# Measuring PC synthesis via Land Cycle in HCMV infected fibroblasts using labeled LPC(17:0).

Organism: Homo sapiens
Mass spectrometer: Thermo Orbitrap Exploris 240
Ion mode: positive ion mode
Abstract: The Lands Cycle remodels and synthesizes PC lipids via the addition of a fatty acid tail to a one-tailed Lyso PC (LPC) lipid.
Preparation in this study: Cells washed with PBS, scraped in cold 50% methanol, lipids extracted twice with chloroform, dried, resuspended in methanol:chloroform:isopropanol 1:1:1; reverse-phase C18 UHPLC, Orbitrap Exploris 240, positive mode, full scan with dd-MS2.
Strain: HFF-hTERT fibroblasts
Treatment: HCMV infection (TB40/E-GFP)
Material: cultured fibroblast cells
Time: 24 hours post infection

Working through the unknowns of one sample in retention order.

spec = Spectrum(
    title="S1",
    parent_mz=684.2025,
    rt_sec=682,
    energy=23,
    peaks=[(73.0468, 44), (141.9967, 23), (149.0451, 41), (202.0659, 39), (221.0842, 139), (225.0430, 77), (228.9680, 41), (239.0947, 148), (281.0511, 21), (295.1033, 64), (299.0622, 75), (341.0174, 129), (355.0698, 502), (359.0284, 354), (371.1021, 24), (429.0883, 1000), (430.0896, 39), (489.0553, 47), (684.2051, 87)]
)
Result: Reads as siloxane background ion.

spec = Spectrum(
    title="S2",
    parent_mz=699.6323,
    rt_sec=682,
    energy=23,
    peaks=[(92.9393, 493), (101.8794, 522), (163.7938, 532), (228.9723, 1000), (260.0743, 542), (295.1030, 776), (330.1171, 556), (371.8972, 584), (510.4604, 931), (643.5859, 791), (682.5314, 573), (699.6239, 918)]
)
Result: Composition C42H84NO6+; not identified further. What was isolated is the M+1 isotope of that ion.

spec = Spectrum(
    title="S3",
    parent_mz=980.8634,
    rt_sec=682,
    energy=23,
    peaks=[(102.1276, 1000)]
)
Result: Ion formula probably C63H114NO6+. This scan alone may not settle the call.

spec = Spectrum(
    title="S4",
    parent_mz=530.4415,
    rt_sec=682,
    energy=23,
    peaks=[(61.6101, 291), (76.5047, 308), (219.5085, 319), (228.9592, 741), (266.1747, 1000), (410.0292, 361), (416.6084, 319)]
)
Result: Composition C30H60NO6+; not identified further. This scan alone may not settle the call. Much of the strong signal is not assigned to this ion.

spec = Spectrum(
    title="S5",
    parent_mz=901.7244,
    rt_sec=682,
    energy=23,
    peaks=[(599.5016, 14), (602.5208, 7), (621.4839, 56, "C39H66NaO4+"), (901.7236, 1000, "precursor")]
)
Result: Ion formula probably C57H98NaO6+.

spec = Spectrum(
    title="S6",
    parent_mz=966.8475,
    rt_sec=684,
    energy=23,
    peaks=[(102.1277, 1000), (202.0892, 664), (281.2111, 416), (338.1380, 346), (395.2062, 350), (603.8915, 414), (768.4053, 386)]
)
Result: Ion formula probably C62H112NO6+.

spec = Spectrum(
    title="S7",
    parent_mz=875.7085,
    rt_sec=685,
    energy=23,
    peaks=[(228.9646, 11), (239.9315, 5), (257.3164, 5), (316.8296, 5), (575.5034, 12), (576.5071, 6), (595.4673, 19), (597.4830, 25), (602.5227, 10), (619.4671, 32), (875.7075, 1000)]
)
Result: Composition C55H96NaO6+; not identified further.

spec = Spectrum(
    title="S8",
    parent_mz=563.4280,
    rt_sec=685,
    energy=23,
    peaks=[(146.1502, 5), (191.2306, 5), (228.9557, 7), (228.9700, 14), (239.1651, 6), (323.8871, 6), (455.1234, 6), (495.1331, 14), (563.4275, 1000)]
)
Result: Ion formula probably C32H60NaO6+. This scan alone may not settle the call.

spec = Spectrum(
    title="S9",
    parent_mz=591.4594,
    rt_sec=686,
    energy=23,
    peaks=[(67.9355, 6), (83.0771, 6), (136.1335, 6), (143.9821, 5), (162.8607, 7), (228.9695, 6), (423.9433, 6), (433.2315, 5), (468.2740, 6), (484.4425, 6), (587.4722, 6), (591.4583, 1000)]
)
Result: Composition C34H64NaO6+; not identified further. This ion alone may not settle the call.

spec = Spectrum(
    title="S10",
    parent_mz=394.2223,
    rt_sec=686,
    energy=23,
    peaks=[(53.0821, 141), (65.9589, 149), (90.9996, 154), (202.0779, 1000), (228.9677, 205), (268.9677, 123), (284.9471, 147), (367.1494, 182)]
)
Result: Ranked ion formulas (unconfirmed): C21H32NO6+, score 0.11.

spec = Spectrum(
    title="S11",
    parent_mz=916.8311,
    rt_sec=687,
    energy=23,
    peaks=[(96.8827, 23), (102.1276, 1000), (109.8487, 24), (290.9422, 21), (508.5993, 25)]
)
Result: Ion formula probably C58H110NO6+.

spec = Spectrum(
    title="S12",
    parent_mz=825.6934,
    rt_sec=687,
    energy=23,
    peaks=[(202.0775, 29), (543.4376, 15, "C33H60NaO4+"), (549.4855, 6, "C33H66NaO4+"), (569.4543, 11, "C35H62NaO4+"), (571.4684, 17, "C35H64NaO4+"), (597.4860, 10, "C37H66NaO4+"), (825.6917, 1000, "precursor")]
)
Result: Ion formula probably C51H94NaO6+.

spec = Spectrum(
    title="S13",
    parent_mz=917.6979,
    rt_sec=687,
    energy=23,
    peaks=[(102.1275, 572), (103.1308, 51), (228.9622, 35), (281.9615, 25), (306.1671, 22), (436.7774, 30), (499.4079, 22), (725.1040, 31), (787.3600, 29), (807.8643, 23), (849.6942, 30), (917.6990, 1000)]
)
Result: Ion formula probably C57H98KO6+. This ion alone may not settle the call.

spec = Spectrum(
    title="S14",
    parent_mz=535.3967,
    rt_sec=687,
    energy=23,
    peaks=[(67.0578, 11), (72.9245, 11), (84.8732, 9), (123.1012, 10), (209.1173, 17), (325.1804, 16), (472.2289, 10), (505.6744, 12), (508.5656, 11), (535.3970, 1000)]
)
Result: Ion formula probably C30H56NaO6+. This ion alone may not settle the call.

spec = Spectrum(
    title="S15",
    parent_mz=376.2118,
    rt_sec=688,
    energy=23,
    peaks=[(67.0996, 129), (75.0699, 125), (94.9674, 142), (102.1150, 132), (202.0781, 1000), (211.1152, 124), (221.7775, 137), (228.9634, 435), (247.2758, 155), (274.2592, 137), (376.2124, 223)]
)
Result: Ion formula probably C21H30NO5+. This scan alone may not settle the call. Much of the strong signal is not assigned to this ion.
